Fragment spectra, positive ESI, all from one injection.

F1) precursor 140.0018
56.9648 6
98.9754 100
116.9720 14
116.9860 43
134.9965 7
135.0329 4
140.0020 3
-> Reads as inorganic or metal-containing ion. Estimated probability 0.80.

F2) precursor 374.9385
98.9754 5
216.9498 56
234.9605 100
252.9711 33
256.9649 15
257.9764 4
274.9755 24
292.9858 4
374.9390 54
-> Reads as inorganic or metal-containing ion. Estimated probability 0.80.

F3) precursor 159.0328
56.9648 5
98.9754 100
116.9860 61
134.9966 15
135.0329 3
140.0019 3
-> Reads as inorganic or metal-containing ion. Estimated probability 0.80.

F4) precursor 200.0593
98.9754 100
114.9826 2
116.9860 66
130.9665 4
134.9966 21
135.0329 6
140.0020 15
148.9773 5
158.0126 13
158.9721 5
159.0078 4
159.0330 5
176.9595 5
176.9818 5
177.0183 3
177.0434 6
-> Probably not a sample metabolite as such: calcium adduct ion, CaC7H14NO3+. Estimated probability 0.80.

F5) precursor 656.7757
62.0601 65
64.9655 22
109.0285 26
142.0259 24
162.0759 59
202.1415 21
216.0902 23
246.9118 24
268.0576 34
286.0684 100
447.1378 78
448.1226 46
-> By mass alone: 162.0759 C6H12NO4+, 109.0285 C6H5O2+, 62.0601 C2H8NO+. No formula scored well. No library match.

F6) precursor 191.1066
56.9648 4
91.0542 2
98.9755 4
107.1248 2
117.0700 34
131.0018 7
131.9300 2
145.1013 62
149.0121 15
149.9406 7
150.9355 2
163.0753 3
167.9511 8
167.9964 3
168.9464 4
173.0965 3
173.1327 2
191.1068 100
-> Ion formula probably C12H15O2+. This spectrum alone may not be enough to confirm it. Estimated probability 0.84.
Annotated peaks: 117.0700 C9H9+ (C3H6O2 lost) | 145.1013 C11H13+ (CH2O2 lost) | 163.0753 C10H11O2+ (C2H4 lost) | 173.0965 C12H13O+ (H2O lost) | 191.1068 C12H15O2+ precursor

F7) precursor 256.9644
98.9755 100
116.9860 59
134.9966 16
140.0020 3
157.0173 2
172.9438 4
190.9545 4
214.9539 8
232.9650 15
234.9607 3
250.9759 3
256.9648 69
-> Reads as inorganic or metal-containing ion. Estimated probability 0.80.

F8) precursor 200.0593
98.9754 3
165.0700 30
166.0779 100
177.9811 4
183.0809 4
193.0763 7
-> Probably not a sample metabolite as such: calcium adduct ion, CaC8H13N2Na+. Estimated probability 0.70.

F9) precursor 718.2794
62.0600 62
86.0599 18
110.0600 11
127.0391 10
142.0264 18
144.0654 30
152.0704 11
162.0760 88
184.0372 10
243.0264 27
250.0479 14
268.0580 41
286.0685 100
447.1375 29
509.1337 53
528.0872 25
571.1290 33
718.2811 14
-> By mass alone: 162.0760 C6H12NO4+, 152.0704 C8H10NO2+, 144.0654 C6H10NO3+, 127.0391 C6H7O3+, 110.0600 C6H8NO+, 86.0599 C4H8NO+, 62.0600 C2H8NO+. No formula scored well. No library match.

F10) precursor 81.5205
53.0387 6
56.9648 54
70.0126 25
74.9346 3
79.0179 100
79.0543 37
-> No formula scored well. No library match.

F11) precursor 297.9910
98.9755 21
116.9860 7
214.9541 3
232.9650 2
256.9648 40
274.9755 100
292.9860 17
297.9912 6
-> Reads as inorganic or metal-containing ion. Estimated probability 0.80.

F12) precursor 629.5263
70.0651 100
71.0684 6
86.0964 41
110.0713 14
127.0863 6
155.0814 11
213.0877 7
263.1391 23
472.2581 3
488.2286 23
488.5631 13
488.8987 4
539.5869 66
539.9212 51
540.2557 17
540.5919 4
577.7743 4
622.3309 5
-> By mass alone: 155.0814 C7H11N2O2+, 127.0863 C6H11N2O+, 110.0713 C5H8N3+, 86.0964 C5H12N+, 70.0651 C4H8N+. Possible markers: 86.0964 (leucine or isoleucine immonium), 70.0651 (proline immonium). No formula scored well. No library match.

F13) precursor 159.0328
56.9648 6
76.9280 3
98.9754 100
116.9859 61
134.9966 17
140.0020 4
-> Reads as inorganic or metal-containing ion. Estimated probability 0.80.

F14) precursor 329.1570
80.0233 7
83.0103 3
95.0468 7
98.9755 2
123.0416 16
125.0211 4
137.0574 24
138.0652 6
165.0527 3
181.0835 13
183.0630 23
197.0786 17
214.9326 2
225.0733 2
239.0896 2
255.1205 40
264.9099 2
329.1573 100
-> Ion C14H26NaO7+, likely [M+Na]+ of C14H26O7; structure open. Estimated probability 0.81.
Annotated peaks: 83.0103 C2H4NaO2+ | 95.0468 C4H8NaO+ | 123.0416 C5H8NaO2+ | 125.0211 C4H6NaO3+ | 137.0574 C6H10NaO2+ | 165.0527 C7H10NaO3+ | 181.0835 C8H14NaO3+ | 183.0630 C7H12NaO4+ | 197.0786 C8H14NaO4+ | 225.0733 C9H14NaO5+ | 239.0896 C10H16NaO5+ (C4H10O2 lost) | 255.1205 C11H20NaO5+ (C3H6O2 lost) | 329.1573 C14H26NaO7+ precursor

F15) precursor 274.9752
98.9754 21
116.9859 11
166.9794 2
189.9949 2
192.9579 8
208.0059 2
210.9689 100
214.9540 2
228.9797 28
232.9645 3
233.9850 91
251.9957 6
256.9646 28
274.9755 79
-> Reads as inorganic or metal-containing ion. Estimated probability 0.80.

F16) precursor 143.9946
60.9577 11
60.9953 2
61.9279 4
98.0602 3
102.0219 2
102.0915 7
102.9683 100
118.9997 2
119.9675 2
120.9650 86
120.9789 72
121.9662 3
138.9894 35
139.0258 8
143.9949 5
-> Reads as inorganic or metal-containing ion. Estimated probability 0.80.

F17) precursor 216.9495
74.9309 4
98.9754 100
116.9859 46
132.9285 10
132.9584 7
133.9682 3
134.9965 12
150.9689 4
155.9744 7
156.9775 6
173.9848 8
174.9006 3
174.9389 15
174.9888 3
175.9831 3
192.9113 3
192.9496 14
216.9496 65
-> Reads as inorganic or metal-containing ion. Estimated probability 0.80.

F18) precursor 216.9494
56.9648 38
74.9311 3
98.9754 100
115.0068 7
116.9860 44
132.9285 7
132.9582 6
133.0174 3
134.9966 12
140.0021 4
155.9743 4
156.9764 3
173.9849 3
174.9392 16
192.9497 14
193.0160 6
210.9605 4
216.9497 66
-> Reads as inorganic or metal-containing ion. Estimated probability 0.80.

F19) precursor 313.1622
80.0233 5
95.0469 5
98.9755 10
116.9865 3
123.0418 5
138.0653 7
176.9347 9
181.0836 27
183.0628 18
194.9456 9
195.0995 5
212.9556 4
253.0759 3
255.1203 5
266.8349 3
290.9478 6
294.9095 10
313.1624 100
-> Ion formula probably C14H26NaO6+. Estimated probability 0.53.
Annotated peaks: 95.0469 C4H8NaO+ | 123.0418 C5H8NaO2+ | 181.0836 C8H14NaO3+ | 183.0628 C7H12NaO4+ | 195.0995 C9H16NaO3+ | 255.1203 C11H20NaO5+ (C3H6O lost) | 313.1624 C14H26NaO6+ precursor

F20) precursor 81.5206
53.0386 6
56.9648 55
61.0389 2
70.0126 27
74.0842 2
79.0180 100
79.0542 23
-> No formula scored well. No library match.

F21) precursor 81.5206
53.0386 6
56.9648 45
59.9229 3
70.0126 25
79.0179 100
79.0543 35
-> No formula scored well. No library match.

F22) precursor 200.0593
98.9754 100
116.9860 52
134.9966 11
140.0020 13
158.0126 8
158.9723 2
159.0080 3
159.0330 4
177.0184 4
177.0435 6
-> Probably not a sample metabolite as such: calcium adduct ion, CaC7H14NO3+. Estimated probability 0.80.

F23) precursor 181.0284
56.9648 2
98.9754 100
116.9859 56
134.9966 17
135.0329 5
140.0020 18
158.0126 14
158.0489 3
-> Probably not a sample metabolite as such: calcium adduct ion, CaC6H9N2O2+. Estimated probability 0.89.

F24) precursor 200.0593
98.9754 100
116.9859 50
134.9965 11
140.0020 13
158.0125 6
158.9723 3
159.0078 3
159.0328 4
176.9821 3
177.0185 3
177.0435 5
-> Probably not a sample metabolite as such: calcium adduct ion, CaC7H14NO3+. Estimated probability 0.80.

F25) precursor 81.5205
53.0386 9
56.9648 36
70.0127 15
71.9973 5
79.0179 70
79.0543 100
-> No formula scored well. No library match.
